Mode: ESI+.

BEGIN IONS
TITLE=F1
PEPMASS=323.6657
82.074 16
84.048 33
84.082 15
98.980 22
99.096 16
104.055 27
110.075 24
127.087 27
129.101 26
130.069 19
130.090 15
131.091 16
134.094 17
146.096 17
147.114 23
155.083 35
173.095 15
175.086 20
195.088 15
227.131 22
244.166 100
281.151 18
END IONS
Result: Fragments with one fitting formula: 84.082 C5H10N+. Commonly read as 84.082 (lysine or pipecolate immonium), though other structures fit. Retention 2.2 min.

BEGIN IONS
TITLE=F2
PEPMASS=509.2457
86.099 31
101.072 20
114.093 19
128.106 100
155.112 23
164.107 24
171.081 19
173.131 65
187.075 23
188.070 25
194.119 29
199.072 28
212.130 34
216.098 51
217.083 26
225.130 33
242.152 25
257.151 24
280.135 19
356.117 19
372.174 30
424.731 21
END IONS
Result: Unassigned. Retention 2.3 min.

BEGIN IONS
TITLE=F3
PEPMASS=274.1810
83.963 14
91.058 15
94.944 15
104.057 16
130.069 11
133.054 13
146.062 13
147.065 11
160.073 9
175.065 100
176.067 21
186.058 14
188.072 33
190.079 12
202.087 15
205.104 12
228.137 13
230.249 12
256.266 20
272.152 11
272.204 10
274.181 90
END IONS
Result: Ion C17H24NO2+, likely [M+H]+ of C17H23NO2; structure open. Much of the strong signal is not assigned to this ion. Retention 12.8 min.

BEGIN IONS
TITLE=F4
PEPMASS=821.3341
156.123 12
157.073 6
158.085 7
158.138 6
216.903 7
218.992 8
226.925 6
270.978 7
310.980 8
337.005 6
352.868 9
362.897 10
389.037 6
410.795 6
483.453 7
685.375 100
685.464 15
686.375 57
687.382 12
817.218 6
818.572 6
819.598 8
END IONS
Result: Fragments with one fitting formula: 158.138 C6H16N5+. Retention 13.0 min.

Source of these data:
Organism listed for the study: Homo sapiens
Mass spectrometer: maXis
Preparation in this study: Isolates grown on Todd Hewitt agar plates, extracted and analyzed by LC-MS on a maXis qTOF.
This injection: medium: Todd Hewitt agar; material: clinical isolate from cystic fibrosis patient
Data set: CF Strains Todd Hewitt Agar
